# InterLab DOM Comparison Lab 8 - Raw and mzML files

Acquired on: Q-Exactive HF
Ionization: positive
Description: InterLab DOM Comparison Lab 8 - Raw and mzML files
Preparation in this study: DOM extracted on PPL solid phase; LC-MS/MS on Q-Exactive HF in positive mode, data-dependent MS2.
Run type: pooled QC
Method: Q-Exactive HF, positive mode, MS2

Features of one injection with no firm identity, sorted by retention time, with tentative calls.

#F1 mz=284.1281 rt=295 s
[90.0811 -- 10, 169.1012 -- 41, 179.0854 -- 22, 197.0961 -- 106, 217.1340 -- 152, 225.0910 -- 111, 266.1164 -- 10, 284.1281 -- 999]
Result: Ion formula C17H18NO3+; adduct and structure open. (p = 1.00).
Peak assignments: 169.1012 C13H13+; 179.0854 C14H11+; 197.0961 C14H13O+ loss of C3H5NO2; 225.0910 C15H13O2+ loss of C2H5NO; 284.1281 C17H18NO3+ (precursor)

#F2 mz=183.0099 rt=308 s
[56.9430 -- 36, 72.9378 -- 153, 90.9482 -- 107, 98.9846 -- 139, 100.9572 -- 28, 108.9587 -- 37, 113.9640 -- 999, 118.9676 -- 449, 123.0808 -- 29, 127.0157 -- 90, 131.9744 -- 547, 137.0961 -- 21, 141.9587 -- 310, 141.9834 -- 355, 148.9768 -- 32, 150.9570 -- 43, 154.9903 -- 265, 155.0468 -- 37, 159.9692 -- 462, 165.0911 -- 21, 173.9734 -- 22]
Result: Reads as inorganic or metal-containing ion. (p = 0.80)

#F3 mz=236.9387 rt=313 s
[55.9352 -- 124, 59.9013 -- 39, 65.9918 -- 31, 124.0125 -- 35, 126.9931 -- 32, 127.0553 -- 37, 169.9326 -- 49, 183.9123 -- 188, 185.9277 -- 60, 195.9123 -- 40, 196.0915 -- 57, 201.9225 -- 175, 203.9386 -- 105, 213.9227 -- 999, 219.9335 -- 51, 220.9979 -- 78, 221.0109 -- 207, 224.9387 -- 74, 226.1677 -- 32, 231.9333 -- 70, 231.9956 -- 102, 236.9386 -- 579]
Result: Reads as inorganic or metal-containing ion. (p = 0.80)

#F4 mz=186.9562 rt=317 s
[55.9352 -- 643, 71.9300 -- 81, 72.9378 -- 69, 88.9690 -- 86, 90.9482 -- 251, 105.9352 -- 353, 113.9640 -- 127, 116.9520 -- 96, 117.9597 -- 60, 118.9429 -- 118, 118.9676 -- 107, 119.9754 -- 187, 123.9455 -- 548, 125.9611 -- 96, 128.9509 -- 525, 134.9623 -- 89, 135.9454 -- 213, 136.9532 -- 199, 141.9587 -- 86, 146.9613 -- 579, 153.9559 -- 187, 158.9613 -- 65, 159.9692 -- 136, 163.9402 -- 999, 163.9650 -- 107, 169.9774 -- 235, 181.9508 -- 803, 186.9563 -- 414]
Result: Reads as inorganic or metal-containing ion. (p = 0.80)

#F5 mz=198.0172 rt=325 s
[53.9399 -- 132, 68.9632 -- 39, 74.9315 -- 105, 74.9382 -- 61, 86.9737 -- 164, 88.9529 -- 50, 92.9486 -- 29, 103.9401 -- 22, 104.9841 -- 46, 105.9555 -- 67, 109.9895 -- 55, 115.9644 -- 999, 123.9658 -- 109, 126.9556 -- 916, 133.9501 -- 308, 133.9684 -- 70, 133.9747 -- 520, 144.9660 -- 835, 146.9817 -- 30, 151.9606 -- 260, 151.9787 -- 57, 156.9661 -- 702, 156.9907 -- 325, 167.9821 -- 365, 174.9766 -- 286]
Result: Reads as inorganic or metal-containing ion. (p = 0.80)

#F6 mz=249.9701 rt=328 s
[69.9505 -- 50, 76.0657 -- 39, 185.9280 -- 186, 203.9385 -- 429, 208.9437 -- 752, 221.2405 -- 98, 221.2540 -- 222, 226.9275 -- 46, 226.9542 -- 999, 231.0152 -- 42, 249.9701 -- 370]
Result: Reads as inorganic or metal-containing ion. (p = 0.80)

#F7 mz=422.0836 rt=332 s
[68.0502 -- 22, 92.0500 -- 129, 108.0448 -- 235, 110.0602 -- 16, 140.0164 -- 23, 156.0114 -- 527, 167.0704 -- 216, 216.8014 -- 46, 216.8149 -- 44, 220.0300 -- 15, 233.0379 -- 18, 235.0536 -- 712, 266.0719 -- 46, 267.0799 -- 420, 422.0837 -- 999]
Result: Likely formula C18H19N3O5S2 ([M+H]+, ion C18H20N3O5S2+). Likely class: Benzene and substituted derivatives. (p = 0.77).
Peak assignments: 92.0500 C6H6N+; 108.0448 C6H6NO+; 156.0114 C6H6NO2S+; 167.0704 C9H11O3+; 235.0536 C11H11N2O2S+; 267.0799 C12H15N2O3S+; 422.0837 C18H20N3O5S2+ (precursor)

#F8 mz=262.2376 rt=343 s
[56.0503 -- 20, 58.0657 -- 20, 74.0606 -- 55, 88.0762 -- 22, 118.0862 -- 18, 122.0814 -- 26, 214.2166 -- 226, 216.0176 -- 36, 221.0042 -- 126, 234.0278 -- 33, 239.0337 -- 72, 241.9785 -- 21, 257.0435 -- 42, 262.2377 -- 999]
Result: Likely formula C14H31NO3 ([M+H]+, ion C14H32NO3+).
